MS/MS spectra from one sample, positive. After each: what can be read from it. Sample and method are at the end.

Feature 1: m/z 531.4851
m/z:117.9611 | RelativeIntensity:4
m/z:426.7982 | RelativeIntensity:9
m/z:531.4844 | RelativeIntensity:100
Ion formula C32H64N2NaO2+; adduct and structure open. This ion alone may not settle the call. RT = 10.6 min

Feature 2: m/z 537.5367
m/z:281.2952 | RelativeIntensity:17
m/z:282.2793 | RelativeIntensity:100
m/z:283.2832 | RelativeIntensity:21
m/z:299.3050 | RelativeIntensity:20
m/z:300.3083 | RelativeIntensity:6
[M+H]+ of C34H68N2O2; a weak lead is N-[2-(hexadecanoylamino)ethyl]hexadecanamide, CCCCCCCCCCCCCCCC(=O)NCCNC(=O)CCCCCCCCCCCCCCC or something close to it. (p = 0.68). RT = 11.4 min.
Annotated peaks: 281.2952: C18H37N2+ | 282.2793: C18H36NO+ | 299.3050: C18H39N2O+
Ranked candidates for C34H68N2O2 [M+H]+: N-[2-(hexadecanoylamino)ethyl]hexadecanamide, CCCCCCCCCCCCCCCC(=O)NCCNC(=O)CCCCCCCCCCCCCCC (0.68) | not listed (0.32)

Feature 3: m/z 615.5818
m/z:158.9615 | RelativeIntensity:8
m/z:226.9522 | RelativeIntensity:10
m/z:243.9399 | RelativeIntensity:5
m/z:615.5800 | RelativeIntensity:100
Likely inorganic or metal-containing ion. (p = 0.80). RT = 11.9 min

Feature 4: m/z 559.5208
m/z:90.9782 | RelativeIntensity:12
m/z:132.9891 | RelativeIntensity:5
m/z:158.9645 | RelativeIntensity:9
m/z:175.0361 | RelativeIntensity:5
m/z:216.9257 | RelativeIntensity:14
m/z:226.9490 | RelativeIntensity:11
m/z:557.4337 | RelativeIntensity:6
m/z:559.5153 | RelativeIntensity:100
Likely inorganic or metal-containing ion. (p = 0.80). RT = 11.9 min

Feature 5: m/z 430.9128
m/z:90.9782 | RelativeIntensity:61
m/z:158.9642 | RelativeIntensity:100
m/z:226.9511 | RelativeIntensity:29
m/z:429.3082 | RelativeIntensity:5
Likely inorganic or metal-containing ion. (p = 0.80). RT = 12.1 min

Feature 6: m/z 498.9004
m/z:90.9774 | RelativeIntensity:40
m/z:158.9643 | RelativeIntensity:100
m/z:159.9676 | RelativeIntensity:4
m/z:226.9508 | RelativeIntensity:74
Likely salt cluster ion: C7H3O10F6Na6+. (p = 0.96). RT = 12.1 min

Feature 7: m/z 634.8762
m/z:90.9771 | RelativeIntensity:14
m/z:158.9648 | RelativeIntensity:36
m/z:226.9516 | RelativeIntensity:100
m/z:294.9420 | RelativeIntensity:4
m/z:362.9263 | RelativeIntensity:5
Likely inorganic or metal-containing ion. (p = 0.80). RT = 12.2 min

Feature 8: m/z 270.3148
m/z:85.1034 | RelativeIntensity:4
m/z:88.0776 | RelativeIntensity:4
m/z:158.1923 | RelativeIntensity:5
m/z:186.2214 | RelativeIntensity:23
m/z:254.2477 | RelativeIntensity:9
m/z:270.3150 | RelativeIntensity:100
Best ion formula, uncertain: C18H40N+. (p = 0.55). RT = 12.2 min.
Annotated peaks: 186.2214: C12H28N+ (loss of C6H12) | 270.3150: C18H40N+ (precursor)

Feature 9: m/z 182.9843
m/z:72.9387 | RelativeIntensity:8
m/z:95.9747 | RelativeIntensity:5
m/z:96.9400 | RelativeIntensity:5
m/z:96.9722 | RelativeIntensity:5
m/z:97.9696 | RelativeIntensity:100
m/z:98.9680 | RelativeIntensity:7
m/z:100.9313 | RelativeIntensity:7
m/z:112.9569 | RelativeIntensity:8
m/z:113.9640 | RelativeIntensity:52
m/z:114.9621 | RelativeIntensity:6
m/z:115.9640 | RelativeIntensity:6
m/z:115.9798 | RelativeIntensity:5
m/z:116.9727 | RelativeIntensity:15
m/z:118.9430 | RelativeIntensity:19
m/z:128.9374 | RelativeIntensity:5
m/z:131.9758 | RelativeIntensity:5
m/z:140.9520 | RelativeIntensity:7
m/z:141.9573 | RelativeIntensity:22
Likely inorganic or metal-containing ion. (p = 0.80). RT = 12.4 min

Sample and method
Organism or sample type: Mus musculus
Mass spectrometer: maXis
Genotype: ChAT-Cre
Material: fecal pellet
Latitude and longitude as deposited: 34.15 N, 118.14 W
Extract: 50% methanol
Time: post-injection day 9
Treatment: control (no stimulation)
Method: C18 UHPLC maXis positive
Data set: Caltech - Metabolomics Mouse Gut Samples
Tags: mouse, fecal, cecum
